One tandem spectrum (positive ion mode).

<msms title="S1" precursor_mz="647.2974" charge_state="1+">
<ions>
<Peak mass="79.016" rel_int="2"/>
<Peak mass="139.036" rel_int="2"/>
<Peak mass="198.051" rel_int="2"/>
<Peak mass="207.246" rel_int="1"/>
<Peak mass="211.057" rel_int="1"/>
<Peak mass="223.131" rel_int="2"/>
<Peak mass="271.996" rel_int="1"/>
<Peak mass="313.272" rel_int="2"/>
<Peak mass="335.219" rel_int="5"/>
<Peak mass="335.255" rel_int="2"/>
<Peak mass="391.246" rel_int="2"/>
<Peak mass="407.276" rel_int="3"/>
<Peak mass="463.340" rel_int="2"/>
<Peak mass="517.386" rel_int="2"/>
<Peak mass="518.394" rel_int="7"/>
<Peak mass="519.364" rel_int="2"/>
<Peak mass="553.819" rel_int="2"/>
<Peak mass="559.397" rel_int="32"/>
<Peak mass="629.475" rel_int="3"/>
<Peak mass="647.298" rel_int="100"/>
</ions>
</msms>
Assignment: Ion formula C39H44NaO7+; adduct and structure open. Another ion of the same compound would help confirm this. RT 8.3 min.

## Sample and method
Species: Silphium terebinthinaceum
Acquired on: Orbitrap Fusion
Sample: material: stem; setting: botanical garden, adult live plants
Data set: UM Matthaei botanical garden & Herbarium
Keywords: Plant peptides
MassIVE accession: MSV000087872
